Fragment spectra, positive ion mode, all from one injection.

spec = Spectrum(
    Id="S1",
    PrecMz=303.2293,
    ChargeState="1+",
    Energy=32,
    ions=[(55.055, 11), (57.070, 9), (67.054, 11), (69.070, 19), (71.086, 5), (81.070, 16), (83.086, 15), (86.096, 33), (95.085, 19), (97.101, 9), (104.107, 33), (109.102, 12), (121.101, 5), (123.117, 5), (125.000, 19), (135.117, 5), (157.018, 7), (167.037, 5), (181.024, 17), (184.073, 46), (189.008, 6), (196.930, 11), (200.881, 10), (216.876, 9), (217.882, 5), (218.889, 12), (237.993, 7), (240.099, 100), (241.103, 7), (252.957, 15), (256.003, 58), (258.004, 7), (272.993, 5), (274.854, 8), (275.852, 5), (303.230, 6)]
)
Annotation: Low-mass fragments fit 135.117 C10H15+, 121.101 C9H13+, 109.102 C8H13+, 104.107 C5H14NO+, 97.101 C7H13+, 95.085 C7H11+, 86.096 C5H12N+, 83.086 C6H11+, 81.070 C6H9+, 71.086 C5H11+, 69.070 C5H9+, 67.054 C5H7+, 57.070 C4H9+, 55.055 C4H7+. No confident formula. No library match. The spectrum may be mixed. Elutes at 16.4 min.

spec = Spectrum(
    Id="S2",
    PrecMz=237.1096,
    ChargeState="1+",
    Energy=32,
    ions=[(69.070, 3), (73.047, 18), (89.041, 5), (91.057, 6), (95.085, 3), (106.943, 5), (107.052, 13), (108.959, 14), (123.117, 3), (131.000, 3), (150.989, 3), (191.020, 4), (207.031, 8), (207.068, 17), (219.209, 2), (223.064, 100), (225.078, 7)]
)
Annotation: Reads as siloxane background ion. The spectrum may be mixed. Elutes at 16.4 min.

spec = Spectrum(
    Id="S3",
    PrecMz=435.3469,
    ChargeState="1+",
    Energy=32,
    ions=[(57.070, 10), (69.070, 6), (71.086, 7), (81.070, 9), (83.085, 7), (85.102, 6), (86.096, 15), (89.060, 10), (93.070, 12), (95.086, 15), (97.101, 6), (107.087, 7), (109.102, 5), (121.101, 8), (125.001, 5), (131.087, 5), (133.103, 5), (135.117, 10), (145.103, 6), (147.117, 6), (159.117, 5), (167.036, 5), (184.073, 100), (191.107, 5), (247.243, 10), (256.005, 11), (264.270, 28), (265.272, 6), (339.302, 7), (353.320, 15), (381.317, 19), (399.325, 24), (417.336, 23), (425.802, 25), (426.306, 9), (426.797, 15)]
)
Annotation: Precursor loses H2O to 417.336. Low-mass fragments fit 147.117 C11H15+, 135.117 C10H15+, 121.101 C9H13+, 97.101 C7H13+, 95.086 C7H11+, 93.070 C7H9+, 89.060 C4H9O2+, 86.096 C5H12N+, 85.102 C6H13+, 83.085 C6H11+, 81.070 C6H9+, 71.086 C5H11+, 69.070 C5H9+, 57.070 C4H9+. No confident formula. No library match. Elutes at 16.4 min.

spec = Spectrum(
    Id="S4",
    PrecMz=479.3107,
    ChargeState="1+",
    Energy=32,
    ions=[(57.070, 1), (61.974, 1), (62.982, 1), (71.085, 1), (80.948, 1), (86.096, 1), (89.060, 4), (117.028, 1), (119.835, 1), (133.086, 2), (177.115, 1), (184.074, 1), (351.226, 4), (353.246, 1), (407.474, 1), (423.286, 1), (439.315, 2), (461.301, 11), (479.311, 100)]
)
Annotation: Precursor loses H2O to 461.301. Low-mass fragments fit 133.086 C6H13O3+, 89.060 C4H9O2+, 86.096 C5H12N+, 71.085 C5H11+, 57.070 C4H9+. Candidate ion formulas, none certain: C24H44N2NaO6+ (81% of fragment height). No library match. Elutes at 16.4 min.

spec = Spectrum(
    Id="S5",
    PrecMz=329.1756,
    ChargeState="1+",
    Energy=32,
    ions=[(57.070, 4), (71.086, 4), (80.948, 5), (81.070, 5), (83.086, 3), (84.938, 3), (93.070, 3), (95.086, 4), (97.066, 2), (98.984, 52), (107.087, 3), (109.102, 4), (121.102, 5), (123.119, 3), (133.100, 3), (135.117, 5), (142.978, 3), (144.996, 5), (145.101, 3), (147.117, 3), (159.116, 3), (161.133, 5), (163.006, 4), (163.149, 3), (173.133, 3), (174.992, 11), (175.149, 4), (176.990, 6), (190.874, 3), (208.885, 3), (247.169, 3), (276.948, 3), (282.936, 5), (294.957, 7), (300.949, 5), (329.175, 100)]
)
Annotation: Low-mass fragments fit 173.133 C13H17+, 163.149 C12H19+, 161.133 C12H17+, 147.117 C11H15+, 145.101 C11H13+, 135.117 C10H15+, 121.102 C9H13+, 109.102 C8H13+, 95.086 C7H11+, 83.086 C6H11+, 81.070 C6H9+, 71.086 C5H11+, 57.070 C4H9+. No confident formula. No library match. The spectrum may be mixed. Elutes at 16.3 min.

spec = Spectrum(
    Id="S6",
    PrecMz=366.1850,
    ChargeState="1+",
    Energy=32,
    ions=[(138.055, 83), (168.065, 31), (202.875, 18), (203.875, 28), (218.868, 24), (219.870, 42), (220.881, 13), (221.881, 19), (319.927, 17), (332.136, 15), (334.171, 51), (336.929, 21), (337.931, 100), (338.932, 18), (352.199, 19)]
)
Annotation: Likely iron adduct ion: FeC14H35N4OCl+. A better scan would help confirm this. Elutes at 16.4 min.

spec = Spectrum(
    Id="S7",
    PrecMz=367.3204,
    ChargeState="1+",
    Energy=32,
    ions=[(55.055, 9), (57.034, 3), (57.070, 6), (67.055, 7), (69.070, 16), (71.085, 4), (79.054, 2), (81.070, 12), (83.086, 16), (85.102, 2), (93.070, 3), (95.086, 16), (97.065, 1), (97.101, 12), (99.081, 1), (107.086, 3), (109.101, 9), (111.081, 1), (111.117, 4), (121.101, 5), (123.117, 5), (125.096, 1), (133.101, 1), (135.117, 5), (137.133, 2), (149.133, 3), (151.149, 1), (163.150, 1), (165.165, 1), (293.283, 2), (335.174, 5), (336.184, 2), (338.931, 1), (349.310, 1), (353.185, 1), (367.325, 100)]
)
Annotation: Candidate ion formulas, none certain: C23H43O3+ (96% of fragment height). If C23H43O3+: peaks explained: 349.310 C23H41O2+, 293.283 C20H37O+, 165.165 C12H21+, 151.149 C11H19+, 149.133 C11H17+, 137.133 C10H17+, 135.117 C10H15+, 133.101 C10H13+, 125.096 C8H13O+, 123.117 C9H15+, 121.101 C9H13+, 111.117 C8H15+, 111.081 C7H11O+, 109.101 C8H13+, 107.086 C8H11+, 99.081 C6H11O+, 97.101 C7H13+, 97.065 C6H9O+, 95.086 C7H11+, 93.070 C7H9+, 85.102 C6H13+, 83.086 C6H11+, 81.070 C6H9+, 79.054 C6H7+, 71.085 C5H11+, 69.070 C5H9+, 67.055 C5H7+, 57.070 C4H9+, 57.034 C3H5O+, 55.055 C4H7+. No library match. The spectrum may be mixed. Elutes at 16.4 min.

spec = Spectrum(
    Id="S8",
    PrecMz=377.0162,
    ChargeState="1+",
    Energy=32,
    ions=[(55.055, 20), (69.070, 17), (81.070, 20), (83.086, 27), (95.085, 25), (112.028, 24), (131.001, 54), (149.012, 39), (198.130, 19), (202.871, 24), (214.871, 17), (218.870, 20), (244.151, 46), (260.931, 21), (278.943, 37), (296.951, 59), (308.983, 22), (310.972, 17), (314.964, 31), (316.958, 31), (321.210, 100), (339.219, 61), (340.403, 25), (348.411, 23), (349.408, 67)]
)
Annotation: Reads as inorganic or metal-containing ion. A better scan would help confirm this. Elutes at 16.4 min.

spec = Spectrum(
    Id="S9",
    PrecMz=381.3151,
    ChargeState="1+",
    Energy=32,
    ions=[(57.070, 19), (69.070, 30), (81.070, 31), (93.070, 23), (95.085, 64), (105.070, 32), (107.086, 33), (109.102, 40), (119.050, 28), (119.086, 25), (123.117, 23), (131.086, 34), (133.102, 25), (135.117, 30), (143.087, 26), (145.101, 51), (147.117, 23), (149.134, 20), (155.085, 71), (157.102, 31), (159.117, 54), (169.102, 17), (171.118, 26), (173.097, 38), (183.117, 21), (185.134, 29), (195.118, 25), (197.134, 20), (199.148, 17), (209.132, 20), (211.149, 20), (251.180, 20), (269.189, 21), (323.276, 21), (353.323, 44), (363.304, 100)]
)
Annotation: Precursor loses H2O to 363.304. Candidate ion formulas, none certain: C27H41O+ (73% of fragment height). If C27H41O+: assigned ions: 363.304 C27H39+, 251.180 C19H23+, 211.149 C16H19+, 209.132 C16H17+, 199.148 C15H19+, 183.117 C14H15+, 173.097 C12H13O+, 169.102 C13H13+, 159.117 C12H15+, 157.102 C12H13+, 155.085 C12H11+, 149.134 C11H17+, 147.117 C11H15+, 145.101 C11H13+, 143.087 C11H11+, 135.117 C10H15+, 131.086 C10H11+, 123.117 C9H15+, 119.086 C9H11+, 119.050 C8H7O+, 109.102 C8H13+, 107.086 C8H11+, 105.070 C8H9+, 95.085 C7H11+, 93.070 C7H9+, 81.070 C6H9+, 69.070 C5H9+, 57.070 C4H9+. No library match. Elutes at 16.4 min.

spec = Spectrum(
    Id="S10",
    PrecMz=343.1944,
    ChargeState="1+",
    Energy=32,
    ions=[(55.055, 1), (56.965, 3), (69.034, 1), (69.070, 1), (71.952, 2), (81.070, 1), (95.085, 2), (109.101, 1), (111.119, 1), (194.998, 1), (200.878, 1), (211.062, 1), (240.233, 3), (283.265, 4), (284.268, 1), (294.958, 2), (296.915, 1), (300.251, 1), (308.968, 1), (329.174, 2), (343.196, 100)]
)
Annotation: Low-mass fragments fit 109.101 C8H13+, 95.085 C7H11+, 81.070 C6H9+, 69.070 C5H9+, 69.034 C4H5O+, 55.055 C4H7+. No confident formula. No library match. Elutes at 16.3 min.

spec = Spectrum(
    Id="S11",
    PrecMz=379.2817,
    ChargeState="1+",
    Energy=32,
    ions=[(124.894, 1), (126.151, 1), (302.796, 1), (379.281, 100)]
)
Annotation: Ion formula C21H40NaO4+; adduct and structure open. Another ion of the same compound would help confirm this. Elutes at 16.4 min.

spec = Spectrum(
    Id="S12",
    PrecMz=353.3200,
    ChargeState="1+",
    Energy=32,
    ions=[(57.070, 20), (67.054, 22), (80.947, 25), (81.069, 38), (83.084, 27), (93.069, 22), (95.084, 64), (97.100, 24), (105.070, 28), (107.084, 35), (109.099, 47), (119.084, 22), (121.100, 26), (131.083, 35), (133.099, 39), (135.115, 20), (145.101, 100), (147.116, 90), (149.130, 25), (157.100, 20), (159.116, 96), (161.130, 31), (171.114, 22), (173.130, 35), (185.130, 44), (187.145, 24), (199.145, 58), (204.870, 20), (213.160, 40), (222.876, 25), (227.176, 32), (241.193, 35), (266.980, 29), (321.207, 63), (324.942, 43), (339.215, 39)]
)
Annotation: Low-mass fragments fit 145.101 C11H13+, 105.070 C8H9+, 57.070 C4H9+. No confident formula. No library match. The spectrum may be mixed. Elutes at 16.4 min.

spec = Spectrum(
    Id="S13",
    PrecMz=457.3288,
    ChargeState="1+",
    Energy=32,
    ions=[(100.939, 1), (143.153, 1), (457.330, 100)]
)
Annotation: Ion formula C27H46NaO4+; adduct and structure open. Another ion of the same compound would help confirm this. Elutes at 16.4 min.

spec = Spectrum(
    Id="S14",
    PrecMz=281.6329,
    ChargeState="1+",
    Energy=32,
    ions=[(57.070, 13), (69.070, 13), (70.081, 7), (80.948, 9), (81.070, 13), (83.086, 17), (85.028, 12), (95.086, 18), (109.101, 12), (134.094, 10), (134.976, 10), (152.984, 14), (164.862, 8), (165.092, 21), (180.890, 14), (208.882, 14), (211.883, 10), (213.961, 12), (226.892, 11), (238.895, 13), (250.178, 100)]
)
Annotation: Low-mass fragments fit 81.070 C6H9+, 69.070 C5H9+, 57.070 C4H9+. No confident formula. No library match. The spectrum may be mixed. Elutes at 16.4 min.

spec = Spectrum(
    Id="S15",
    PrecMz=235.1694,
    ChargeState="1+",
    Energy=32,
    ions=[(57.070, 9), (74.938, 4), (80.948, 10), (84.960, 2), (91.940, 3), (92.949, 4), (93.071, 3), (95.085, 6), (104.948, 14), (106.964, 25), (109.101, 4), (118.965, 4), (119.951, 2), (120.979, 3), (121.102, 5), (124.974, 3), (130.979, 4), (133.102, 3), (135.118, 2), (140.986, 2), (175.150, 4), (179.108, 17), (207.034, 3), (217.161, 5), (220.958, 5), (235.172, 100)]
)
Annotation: Precursor loses C4H8 to 179.108. Low-mass fragments fit 135.118 C10H15+, 109.101 C8H13+, 95.085 C7H11+, 57.070 C4H9+. No confident formula. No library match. The spectrum may be mixed. Elutes at 16.3 min.

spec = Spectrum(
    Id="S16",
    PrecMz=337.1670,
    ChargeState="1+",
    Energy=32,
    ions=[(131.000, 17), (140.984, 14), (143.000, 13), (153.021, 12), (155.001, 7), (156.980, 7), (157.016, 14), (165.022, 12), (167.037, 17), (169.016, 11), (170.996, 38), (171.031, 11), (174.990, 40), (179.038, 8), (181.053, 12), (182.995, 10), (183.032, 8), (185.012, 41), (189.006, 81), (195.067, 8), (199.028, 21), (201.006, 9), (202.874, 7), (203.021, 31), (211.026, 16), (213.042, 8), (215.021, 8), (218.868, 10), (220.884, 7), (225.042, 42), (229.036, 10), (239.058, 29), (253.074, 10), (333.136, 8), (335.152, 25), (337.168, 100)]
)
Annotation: Reads as metal adduct ion. The spectrum may be mixed. Elutes at 16.3 min.

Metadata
Instrument: Thermo Q Exactive HF-X Orbitrap
This injection: run type: pooled QC; material: Seminal plasma; chromatography: Reversed phase; Acquity UPLC HSS T3 C18 (100 x 2.1mm, 1.8um)
Dataset: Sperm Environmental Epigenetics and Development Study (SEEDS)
